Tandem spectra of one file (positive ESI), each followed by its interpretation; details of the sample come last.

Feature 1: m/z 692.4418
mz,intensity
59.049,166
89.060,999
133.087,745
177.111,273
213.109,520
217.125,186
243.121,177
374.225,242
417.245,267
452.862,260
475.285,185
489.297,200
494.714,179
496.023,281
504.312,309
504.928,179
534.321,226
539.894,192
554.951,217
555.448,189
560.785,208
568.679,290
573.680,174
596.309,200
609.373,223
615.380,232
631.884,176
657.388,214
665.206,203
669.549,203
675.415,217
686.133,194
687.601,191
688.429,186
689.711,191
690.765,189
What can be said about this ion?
Best ion formula, uncertain: C31H66NO15+. The spectrum may be mixed. Retention time: 13.5 min. Energy setting: 15.

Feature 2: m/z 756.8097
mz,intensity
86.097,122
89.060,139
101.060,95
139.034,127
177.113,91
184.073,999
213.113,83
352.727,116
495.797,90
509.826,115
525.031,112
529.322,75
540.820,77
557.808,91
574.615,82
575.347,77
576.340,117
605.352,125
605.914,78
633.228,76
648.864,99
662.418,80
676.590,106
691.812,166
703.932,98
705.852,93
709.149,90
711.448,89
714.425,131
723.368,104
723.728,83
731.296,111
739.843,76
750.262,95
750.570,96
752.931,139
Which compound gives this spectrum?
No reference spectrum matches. No formula scored well. The spectrum may be mixed. Retention time: 13.5 min. Energy setting: 15.

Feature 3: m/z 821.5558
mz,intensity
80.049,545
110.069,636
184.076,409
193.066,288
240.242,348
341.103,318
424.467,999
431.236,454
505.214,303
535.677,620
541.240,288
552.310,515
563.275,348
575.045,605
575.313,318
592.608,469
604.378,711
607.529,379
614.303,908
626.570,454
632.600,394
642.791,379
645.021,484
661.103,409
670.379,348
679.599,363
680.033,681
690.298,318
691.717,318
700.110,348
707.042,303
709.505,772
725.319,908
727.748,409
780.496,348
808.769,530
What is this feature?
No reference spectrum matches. No formula scored well. The spectrum may be mixed. Retention time: 13.7 min. Energy setting: 15.

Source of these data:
Mass spectrometer: Waters SYNAPT G2-S
